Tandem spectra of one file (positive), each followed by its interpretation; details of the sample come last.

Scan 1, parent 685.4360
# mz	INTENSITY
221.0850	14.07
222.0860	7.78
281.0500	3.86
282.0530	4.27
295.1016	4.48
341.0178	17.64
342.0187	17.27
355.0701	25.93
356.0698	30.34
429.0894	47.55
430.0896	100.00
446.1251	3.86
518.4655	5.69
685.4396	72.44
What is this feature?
Reads as siloxane background ion. Elutes at 811 s.

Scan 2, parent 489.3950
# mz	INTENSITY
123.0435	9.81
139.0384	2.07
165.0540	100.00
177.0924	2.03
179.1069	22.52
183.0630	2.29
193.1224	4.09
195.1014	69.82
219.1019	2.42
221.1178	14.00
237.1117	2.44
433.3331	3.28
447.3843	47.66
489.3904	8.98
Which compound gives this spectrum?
Ion formula probably C31H53O4+. Elutes at 814 s.
Peak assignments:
123.0435: C7H7O2+
165.0540: C9H9O3+
179.1069: C11H15O2+
193.1224: C12H17O2+
195.1014: C11H15O3+
221.1178: C13H17O3+
447.3843: C29H51O3+
489.3904: C31H53O4+ (precursor)

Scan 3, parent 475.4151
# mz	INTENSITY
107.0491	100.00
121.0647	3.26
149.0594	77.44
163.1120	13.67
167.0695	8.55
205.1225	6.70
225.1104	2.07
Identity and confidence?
Likely octadecyl 3-(3-tert-butyl-4-hydroxyphenyl)propanoate, CCCCCCCCCCCCCCCCCCOC(=O)CCc1ccc(O)c(C(C)(C)C)c1 or a close isomer (C31H54O3, [M+H]+). Likely class: Fatty Acyls. Elutes at 819 s.
Candidates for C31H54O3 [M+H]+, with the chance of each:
octadecyl 3-(3-tert-butyl-4-hydroxyphenyl)propanoate, CCCCCCCCCCCCCCCCCCOC(=O)CCc1ccc(O)c(C(C)(C)C)c1 (71%)
tetradecyl 3-(3,5-ditert-butyl-4-hydroxyphenyl)propanoate, CCCCCCCCCCCCCCOC(=O)CCc1cc(C(C)(C)C)c(O)c(C(C)(C)C)c1 (4%)
other (25%)
Peak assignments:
107.0491: C7H7O+
149.0594: C9H9O2+
163.1120: C11H15O+
167.0695: C9H11O3+
205.1225: C13H17O2+

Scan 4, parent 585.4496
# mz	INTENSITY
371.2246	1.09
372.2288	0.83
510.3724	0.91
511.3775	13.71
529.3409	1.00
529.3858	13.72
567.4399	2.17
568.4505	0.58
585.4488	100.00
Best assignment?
Neutral losses: H2O to 567.4399, C4H8 to 529.3858. Formula candidates: C35H62NaO5+ (66% of fragment height). Elutes at 820 s.

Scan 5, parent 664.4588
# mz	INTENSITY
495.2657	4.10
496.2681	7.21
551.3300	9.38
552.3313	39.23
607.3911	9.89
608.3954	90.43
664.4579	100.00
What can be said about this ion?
Ion formula probably C42H64O4P+. What was isolated is the M+1 isotope of that ion. Elutes at 827 s.

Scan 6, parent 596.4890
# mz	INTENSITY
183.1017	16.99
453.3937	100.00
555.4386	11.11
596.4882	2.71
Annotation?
Formula candidates: C35H66NO6+ (78% of fragment height). If C35H66NO6+: fragment formulas: 453.3937 C28H53O4+, 183.1017 C10H15O3+. Elutes at 839 s.

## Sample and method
Acquired on: Shimadzu 9030 QTOF mass spectrometer
Preparation in this study: Agar extracted with ethyl acetate, dissolved in MeOH; Shimadzu Nexera UPLC with HSS C18 column, 0.1% formic acid water/acetonitrile gradient, Shimadzu 9030 QTOF, ESI positive, data-dependent MS/MS.
Study design: Streptomyces sp. MBT84 was grown on minimal medium agar with or without catechol to test whether catechol elicits expression of biosynthetic gene clusters. Extracts were profiled by LC-MS/MS and molecular networking, alongside medium blanks.
Time: 5 days
Run type: medium control
Medium: minimal medium agar with 1% glycerol, 0.5% mannitol, 25 mM TES
Dose: 100 µM
Treatment: catechol
Dataset: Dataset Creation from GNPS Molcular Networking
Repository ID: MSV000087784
